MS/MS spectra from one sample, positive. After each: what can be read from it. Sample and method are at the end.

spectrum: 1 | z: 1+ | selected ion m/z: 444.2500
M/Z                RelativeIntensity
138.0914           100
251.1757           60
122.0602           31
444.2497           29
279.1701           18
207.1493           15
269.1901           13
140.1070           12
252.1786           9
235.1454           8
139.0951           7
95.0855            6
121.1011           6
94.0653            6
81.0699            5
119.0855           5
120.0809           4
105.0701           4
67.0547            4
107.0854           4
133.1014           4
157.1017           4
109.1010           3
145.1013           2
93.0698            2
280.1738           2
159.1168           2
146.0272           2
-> By mass alone: 121.1011 C9H13+, 95.0855 C7H11+, 94.0653 C6H8N+, 81.0699 C6H9+. Candidate ion formulas, none certain: C24H34N3O5+ (92% of fragment height). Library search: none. Eluted at 246 s.

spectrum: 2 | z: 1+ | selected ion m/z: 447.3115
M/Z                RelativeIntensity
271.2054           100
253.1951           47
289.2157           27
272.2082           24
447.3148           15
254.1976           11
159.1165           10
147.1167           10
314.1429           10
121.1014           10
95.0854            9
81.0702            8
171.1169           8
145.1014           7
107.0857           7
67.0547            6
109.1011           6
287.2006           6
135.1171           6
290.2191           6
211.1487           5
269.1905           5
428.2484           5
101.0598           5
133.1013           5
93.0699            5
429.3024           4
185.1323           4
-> Likely formula C27H42O5 ([M+H]+, ion C27H43O5+). Estimated probability 0.87. Eluted at 247 s.
Fragment ions: 447.3148: C27H43O5+ (precursor) | 429.3024: C27H41O4+ (loss of H2O) | 289.2157: C19H29O2+ | 287.2006: C19H27O2+ | 271.2054: C19H27O+ | 269.1905: C19H25O+ | 253.1951: C19H25+ | 211.1487: C16H19+ | 185.1323: C14H17+ | 171.1169: C13H15+ | 159.1165: C12H15+ | 147.1167: C11H15+ | 145.1014: C11H13+ | 135.1171: C10H15+ | 133.1013: C10H13+ | 121.1014: C9H13+ | 109.1011: C8H13+ | 107.0857: C8H11+ | 101.0598: C5H9O2+ | 95.0854: C7H11+ | 93.0699: C7H9+ | 81.0702: C6H9+ | 67.0547: C5H7+

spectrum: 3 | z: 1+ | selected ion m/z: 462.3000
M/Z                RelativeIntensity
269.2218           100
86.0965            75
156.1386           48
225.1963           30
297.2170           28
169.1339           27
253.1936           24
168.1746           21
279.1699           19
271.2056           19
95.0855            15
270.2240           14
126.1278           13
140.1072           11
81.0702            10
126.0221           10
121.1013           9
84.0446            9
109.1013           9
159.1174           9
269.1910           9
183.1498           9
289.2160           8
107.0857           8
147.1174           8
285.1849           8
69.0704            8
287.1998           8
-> By mass alone: 168.1746 C11H22N+, 159.1174 C12H15+, 147.1174 C11H15+, 126.1278 C8H16N+, 121.1013 C9H13+, 109.1013 C8H13+, 107.0857 C8H11+, 95.0855 C7H11+, 86.0965 C5H12N+, 84.0446 C4H6NO+, 81.0702 C6H9+, 69.0704 C5H9+. Commonly read as 86.0965 (leucine or isoleucine immonium), though other structures fit. No formula scored well. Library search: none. Eluted at 248 s.

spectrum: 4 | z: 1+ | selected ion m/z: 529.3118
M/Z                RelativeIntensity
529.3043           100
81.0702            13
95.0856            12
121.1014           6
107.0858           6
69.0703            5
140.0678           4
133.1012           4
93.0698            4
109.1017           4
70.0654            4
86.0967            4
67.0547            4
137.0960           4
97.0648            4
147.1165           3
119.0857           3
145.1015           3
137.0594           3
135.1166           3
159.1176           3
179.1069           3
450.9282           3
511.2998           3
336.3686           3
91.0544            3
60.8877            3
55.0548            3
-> Neutral losses: H2O to 511.2998. Candidate ion formulas, none certain: C26H45N2O9+ (95% of fragment height). If right, neutral C26H44N2O9, [M+H]+. Under C26H45N2O9+: peaks explained: 511.2998 C26H43N2O8+, 179.1069 C11H15O2+, 159.1176 C12H15+, 147.1165 C11H15+, 145.1015 C11H13+, 137.0960 C9H13O+, 137.0594 C8H9O2+, 135.1166 C10H15+, 133.1012 C10H13+, 121.1014 C9H13+, 119.0857 C9H11+, 109.1017 C8H13+, 107.0858 C8H11+, 97.0648 C6H9O+, 95.0856 C7H11+, 93.0698 C7H9+, 91.0544 C7H7+, 86.0967 C5H12N+, 81.0702 C6H9+, 70.0654 C4H8N+, 69.0703 C5H9+, 67.0547 C5H7+, 55.0548 C4H7+. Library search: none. Eluted at 248 s.

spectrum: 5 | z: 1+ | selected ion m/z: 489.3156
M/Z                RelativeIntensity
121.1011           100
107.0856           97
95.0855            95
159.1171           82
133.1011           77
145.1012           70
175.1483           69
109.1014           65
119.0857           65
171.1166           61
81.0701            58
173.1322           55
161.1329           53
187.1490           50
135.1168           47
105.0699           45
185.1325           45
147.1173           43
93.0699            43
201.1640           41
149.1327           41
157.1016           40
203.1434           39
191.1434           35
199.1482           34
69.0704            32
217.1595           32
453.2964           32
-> Neutral losses: 2 H2O to 453.2964. By mass alone: 171.1166 C13H15+, 161.1329 C12H17+, 159.1171 C12H15+, 157.1016 C12H13+, 149.1327 C11H17+, 147.1173 C11H15+, 145.1012 C11H13+, 135.1168 C10H15+, 133.1011 C10H13+, 121.1011 C9H13+, 119.0857 C9H11+, 109.1014 C8H13+, 107.0856 C8H11+, 105.0699 C8H9+, 95.0855 C7H11+, 93.0699 C7H9+, 81.0701 C6H9+, 69.0704 C5H9+. Candidate ion formulas, none certain: C24H45N2O8+ (100% of fragment height). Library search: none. Eluted at 249 s.

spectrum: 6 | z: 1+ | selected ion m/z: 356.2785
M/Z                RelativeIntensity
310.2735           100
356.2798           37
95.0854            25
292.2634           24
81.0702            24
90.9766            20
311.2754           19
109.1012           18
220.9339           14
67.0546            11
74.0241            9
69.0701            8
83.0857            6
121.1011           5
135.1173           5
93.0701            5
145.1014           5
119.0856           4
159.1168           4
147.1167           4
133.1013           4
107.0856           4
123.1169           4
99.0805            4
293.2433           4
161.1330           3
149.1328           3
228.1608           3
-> Likely formula C20H37NO4 ([M+H]+, ion C20H38NO4+). This scan alone may not settle the call. Estimated probability 0.82. Eluted at 249 s.
Structure candidates for C20H37NO4 [M+H]+, most likely first: 0.05 18-(carboxymethylamino)octadec-9-enoic acid, O=C(O)CCCCCCCC=CCCCCCCCCNCC(=O)O | 0.05 NC(CCCCCCCCC=CCCCCCCCC(=O)O)C(=O)O (in silico) | 0.90 none of these
Fragment ions: 356.2798: C20H38NO4+ (precursor) | 310.2735: C19H36NO2+ (loss of CH2O2) | 292.2634: C19H34NO+ (loss of CH2O2 + H2O) | 159.1168: C12H15+ | 147.1167: C11H15+ | 145.1014: C11H13+ | 135.1173: C10H15+ | 133.1013: C10H13+ | 121.1011: C9H13+ | 119.0856: C9H11+ | 109.1012: C8H13+ | 95.0854: C7H11+ | 93.0701: C7H9+ | 83.0857: C6H11+ | 81.0702: C6H9+ | 74.0241: C2H4NO2+ | 69.0701: C5H9+ | 67.0546: C5H7+

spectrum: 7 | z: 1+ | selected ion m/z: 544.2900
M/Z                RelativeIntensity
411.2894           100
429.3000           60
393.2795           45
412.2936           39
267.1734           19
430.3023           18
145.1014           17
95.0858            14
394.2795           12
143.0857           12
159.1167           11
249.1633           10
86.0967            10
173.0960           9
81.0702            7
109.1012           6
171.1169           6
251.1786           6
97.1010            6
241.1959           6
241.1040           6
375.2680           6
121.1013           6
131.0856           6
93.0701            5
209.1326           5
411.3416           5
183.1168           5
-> Ion formula C27H46NO8S+; adduct and structure open. Likely class: Steroids and steroid derivatives. Estimated probability 0.97. Eluted at 250 s.
Fragment ions: 393.2795: C24H41O2S+ | 267.1734: C19H23O+ | 251.1786: C19H23+ | 249.1633: C19H21+ | 241.1959: C18H25+ | 241.1040: C16H17S+ | 209.1326: C16H17+ | 183.1168: C14H15+ | 173.0960: C12H13O+ | 171.1169: C13H15+ | 159.1167: C12H15+ | 145.1014: C11H13+ | 143.0857: C11H11+ | 131.0856: C10H11+ | 121.1013: C9H13+ | 109.1012: C8H13+ | 97.1010: C7H13+ | 95.0858: C7H11+ | 93.0701: C7H9+ | 81.0702: C6H9+

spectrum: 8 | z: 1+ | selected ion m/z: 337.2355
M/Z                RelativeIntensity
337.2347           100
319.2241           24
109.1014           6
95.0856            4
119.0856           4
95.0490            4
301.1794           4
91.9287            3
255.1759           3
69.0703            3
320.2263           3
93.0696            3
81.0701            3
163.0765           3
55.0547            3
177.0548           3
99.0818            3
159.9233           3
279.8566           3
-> Best ion formula, uncertain: C20H33O4+. Eluted at 253 s.

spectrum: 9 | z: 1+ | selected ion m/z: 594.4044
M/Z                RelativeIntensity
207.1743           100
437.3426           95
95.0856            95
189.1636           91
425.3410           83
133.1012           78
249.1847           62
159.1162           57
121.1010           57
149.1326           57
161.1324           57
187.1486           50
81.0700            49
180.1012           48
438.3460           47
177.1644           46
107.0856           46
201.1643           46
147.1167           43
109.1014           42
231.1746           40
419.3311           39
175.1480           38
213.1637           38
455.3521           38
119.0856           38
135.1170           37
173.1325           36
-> Best ion formula, uncertain: C33H56NO8+. This scan alone may not settle the call. Estimated probability 0.81. Eluted at 253 s.
Fragment ions: 455.3521: C30H47O3+ | 437.3426: C30H45O2+ | 425.3410: C29H45O2+ | 419.3311: C30H43O+ | 249.1847: C16H25O2+ | 231.1746: C16H23O+ | 213.1637: C16H21+ | 207.1743: C14H23O+ | 201.1643: C15H21+ | 189.1636: C14H21+ | 187.1486: C14H19+ | 180.1012: C10H14NO2+ | 177.1644: C13H21+ | 175.1480: C13H19+ | 173.1325: C13H17+ | 161.1324: C12H17+ | 159.1162: C12H15+ | 149.1326: C11H17+ | 147.1167: C11H15+ | 135.1170: C10H15+ | 133.1012: C10H13+ | 121.1010: C9H13+ | 119.0856: C9H11+ | 109.1014: C8H13+ | 107.0856: C8H11+ | 95.0856: C7H11+ | 81.0700: C6H9+

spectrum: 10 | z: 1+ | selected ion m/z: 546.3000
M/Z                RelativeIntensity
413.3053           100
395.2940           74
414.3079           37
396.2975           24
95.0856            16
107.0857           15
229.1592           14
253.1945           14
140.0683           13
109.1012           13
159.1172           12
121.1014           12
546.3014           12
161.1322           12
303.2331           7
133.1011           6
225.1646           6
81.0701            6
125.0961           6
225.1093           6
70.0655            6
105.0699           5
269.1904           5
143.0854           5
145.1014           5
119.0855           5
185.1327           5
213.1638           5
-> Best ion formula, uncertain: C27H46NO8S+. The selected precursor is its M+2 isotope peak. Eluted at 253 s.

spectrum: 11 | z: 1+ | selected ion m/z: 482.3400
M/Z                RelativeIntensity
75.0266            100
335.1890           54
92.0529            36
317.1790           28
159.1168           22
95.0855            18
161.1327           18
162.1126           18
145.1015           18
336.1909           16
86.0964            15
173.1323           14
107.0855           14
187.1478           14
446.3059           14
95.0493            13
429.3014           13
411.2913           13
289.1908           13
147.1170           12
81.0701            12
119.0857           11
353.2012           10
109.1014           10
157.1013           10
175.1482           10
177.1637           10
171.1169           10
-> By mass alone: 173.1323 C13H17+, 171.1169 C13H15+, 161.1327 C12H17+, 159.1168 C12H15+, 157.1013 C12H13+, 147.1170 C11H15+, 145.1015 C11H13+, 119.0857 C9H11+, 109.1014 C8H13+, 107.0855 C8H11+, 95.0855 C7H11+, 86.0964 C5H12N+, 81.0701 C6H9+. No formula scored well. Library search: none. Eluted at 254 s.

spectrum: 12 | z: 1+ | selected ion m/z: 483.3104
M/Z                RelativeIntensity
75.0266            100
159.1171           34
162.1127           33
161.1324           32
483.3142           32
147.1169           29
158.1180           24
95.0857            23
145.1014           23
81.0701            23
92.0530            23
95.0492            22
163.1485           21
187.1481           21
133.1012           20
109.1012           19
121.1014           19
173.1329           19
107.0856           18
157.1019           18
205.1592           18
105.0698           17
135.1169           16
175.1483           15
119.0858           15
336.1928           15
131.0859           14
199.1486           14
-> Ion formula C30H43O5+; adduct and structure open. Another ion of the same compound would help confirm this. Estimated probability 0.96. Eluted at 254 s.
Fragment ions: 483.3142: C30H43O5+ (precursor) | 336.1928: C19H28O5+• | 205.1592: C14H21O+ | 199.1486: C15H19+ | 187.1481: C14H19+ | 175.1483: C13H19+ | 173.1329: C13H17+ | 163.1485: C12H19+ | 161.1324: C12H17+ | 159.1171: C12H15+ | 157.1019: C12H13+ | 147.1169: C11H15+ | 145.1014: C11H13+ | 135.1169: C10H15+ | 133.1012: C10H13+ | 131.0859: C10H11+ | 121.1014: C9H13+ | 119.0858: C9H11+ | 109.1012: C8H13+ | 107.0856: C8H11+ | 105.0698: C8H9+ | 95.0857: C7H11+ | 95.0492: C6H7O+ | 81.0701: C6H9+

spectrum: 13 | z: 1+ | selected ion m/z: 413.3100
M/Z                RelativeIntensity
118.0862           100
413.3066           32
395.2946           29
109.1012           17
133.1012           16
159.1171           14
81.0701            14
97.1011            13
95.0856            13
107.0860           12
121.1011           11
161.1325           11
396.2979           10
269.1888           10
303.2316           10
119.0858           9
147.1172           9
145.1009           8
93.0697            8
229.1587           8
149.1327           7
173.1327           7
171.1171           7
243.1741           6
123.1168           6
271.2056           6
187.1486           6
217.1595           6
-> By mass alone: 173.1327 C13H17+, 171.1171 C13H15+, 161.1325 C12H17+, 159.1171 C12H15+, 149.1327 C11H17+, 147.1172 C11H15+, 145.1009 C11H13+, 133.1012 C10H13+, 123.1168 C9H15+, 121.1011 C9H13+, 119.0858 C9H11+, 118.0862 C5H12NO2+, 109.1012 C8H13+, 107.0860 C8H11+, 97.1011 C7H13+, 95.0856 C7H11+, 93.0697 C7H9+, 81.0701 C6H9+. No formula scored well. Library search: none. Eluted at 255 s.

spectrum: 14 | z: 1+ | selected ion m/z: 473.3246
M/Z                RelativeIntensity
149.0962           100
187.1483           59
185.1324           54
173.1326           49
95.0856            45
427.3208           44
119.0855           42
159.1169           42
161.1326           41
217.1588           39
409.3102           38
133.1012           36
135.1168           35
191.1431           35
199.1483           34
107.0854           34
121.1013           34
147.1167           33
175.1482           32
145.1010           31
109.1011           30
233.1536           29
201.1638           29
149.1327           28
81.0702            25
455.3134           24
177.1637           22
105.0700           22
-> Neutral losses: H2O to 455.3134, CH2O2 to 427.3208, CH2O2 + H2O to 409.3102. By mass alone: 173.1326 C13H17+, 161.1326 C12H17+, 159.1169 C12H15+, 149.1327 C11H17+, 147.1167 C11H15+, 145.1010 C11H13+, 135.1168 C10H15+, 133.1012 C10H13+, 121.1013 C9H13+, 119.0855 C9H11+, 109.1011 C8H13+, 107.0854 C8H11+, 105.0700 C8H9+, 95.0856 C7H11+, 81.0702 C6H9+. No formula scored well. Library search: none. Eluted at 255 s.

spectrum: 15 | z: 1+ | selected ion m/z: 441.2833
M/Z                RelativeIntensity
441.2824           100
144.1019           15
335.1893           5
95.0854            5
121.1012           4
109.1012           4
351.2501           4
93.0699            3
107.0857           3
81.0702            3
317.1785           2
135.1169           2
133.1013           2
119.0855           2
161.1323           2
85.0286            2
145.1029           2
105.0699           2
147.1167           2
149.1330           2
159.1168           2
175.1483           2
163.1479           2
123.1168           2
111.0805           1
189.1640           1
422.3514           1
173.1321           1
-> By mass alone: 163.1479 C12H19+, 161.1323 C12H17+, 159.1168 C12H15+, 149.1330 C11H17+, 147.1167 C11H15+, 135.1169 C10H15+, 133.1013 C10H13+, 123.1168 C9H15+, 121.1012 C9H13+, 119.0855 C9H11+, 109.1012 C8H13+, 107.0857 C8H11+, 105.0699 C8H9+, 95.0854 C7H11+, 93.0699 C7H9+, 85.0286 C4H5O2+, 81.0702 C6H9+. No formula scored well. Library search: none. Eluted at 255 s.

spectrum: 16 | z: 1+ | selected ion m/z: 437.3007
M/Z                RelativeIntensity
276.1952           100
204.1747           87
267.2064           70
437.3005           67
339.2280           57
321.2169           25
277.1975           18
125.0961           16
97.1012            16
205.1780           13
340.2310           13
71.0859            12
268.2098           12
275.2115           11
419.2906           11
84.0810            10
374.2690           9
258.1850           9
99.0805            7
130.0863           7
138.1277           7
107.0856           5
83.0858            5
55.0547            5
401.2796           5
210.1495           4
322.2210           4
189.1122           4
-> Best ion formula, uncertain: C24H41N2O5+. Estimated probability 0.64. Eluted at 257 s.
Fragment ions: 437.3005: C24H41N2O5+ (precursor) | 419.2906: C24H39N2O4+ (loss of H2O) | 401.2796: C24H37N2O3+ (loss of 2 H2O) | 374.2690: C23H36NO3+ (loss of CH5NO2) | 339.2280: C18H31N2O4+ (loss of C6H10O) | 321.2169: C18H29N2O3+ | 276.1952: C17H26NO2+ | 275.2115: C17H27N2O+ | 267.2064: C15H27N2O2+ | 258.1850: C17H24NO+ | 210.1495: C12H20NO2+ | 204.1747: C14H22N+ | 189.1122: C9H17O4+ | 138.1277: C9H16N+ | 130.0863: C6H12NO2+ | 125.0961: C8H13O+ | 107.0856: C8H11+ | 99.0805: C6H11O+ | 97.1012: C7H13+ | 84.0810: C5H10N+ | 83.0858: C6H11+ | 71.0859: C5H11+ | 55.0547: C4H7+

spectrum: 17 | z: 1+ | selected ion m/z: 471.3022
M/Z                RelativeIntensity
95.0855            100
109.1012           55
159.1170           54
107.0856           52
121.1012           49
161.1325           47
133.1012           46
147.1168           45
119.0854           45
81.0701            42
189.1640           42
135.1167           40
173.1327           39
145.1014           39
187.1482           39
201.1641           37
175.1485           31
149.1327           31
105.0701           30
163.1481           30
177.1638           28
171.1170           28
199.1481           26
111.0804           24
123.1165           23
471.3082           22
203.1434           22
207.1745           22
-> By mass alone: 173.1327 C13H17+, 171.1170 C13H15+, 163.1481 C12H19+, 161.1325 C12H17+, 159.1170 C12H15+, 149.1327 C11H17+, 147.1168 C11H15+, 145.1014 C11H13+, 135.1167 C10H15+, 133.1012 C10H13+, 123.1165 C9H15+, 121.1012 C9H13+, 119.0854 C9H11+, 109.1012 C8H13+, 107.0856 C8H11+, 105.0701 C8H9+, 95.0855 C7H11+, 81.0701 C6H9+. Candidate ion formulas, none certain: C29H44O3P+ (100% of fragment height). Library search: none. Eluted at 257 s.

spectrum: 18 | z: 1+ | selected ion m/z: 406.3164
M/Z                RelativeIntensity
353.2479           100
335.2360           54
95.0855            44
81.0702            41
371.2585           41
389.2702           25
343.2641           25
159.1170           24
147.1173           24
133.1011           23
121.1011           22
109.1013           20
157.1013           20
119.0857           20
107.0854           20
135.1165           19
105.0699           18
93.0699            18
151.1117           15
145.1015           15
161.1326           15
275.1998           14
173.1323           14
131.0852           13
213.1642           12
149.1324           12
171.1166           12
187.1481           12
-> By mass alone: 173.1323 C13H17+, 171.1166 C13H15+, 161.1326 C12H17+, 159.1170 C12H15+, 157.1013 C12H13+, 149.1324 C11H17+, 147.1173 C11H15+, 145.1015 C11H13+, 135.1165 C10H15+, 133.1011 C10H13+, 131.0852 C10H11+, 121.1011 C9H13+, 119.0857 C9H11+, 109.1013 C8H13+, 107.0854 C8H11+, 105.0699 C8H9+, 95.0855 C7H11+, 93.0699 C7H9+, 81.0702 C6H9+. No formula scored well. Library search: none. Eluted at 259 s.

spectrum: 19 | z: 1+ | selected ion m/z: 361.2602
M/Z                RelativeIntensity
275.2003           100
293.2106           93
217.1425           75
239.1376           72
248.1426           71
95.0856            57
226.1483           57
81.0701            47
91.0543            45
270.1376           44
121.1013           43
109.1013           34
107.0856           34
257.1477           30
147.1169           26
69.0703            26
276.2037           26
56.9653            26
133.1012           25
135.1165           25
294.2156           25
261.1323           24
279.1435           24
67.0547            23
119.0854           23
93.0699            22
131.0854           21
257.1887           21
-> Likely formula C19H36O6 ([M+H]+, ion C19H37O6+). This scan alone may not settle the call. Estimated probability 0.91. Eluted at 260 s.
Fragment ions: 293.2106: C18H29O3+ (loss of CH8O3) | 275.2003: C18H27O2+ (loss of CH10O4) | 261.1323: C12H21O6+ | 257.1887: C18H25O+ | 217.1425: C11H21O4+ | 147.1169: C11H15+ | 135.1165: C10H15+ | 133.1012: C10H13+ | 131.0854: C10H11+ | 121.1013: C9H13+ | 119.0854: C9H11+ | 109.1013: C8H13+ | 107.0856: C8H11+ | 95.0856: C7H11+ | 93.0699: C7H9+ | 91.0543: C7H7+ | 81.0701: C6H9+ | 69.0703: C5H9+ | 67.0547: C5H7+

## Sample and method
Organism: Mus musculus
Mass spectrometer: Q Exactive
Preparation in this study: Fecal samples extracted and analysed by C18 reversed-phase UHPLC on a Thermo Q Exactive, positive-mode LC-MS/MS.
This injection: strain: C57BL/6N; medium: regular chow diet; treatment: sleep disruption; material: feces; method: C18 RP UHPLC, Q Exactive, positive mode; latitude and longitude as deposited: 42.06 N, 87.67 W; time: day 4 of sleep disruption
Data set: ONR MouseStudy
Keywords: Sleep Disruption
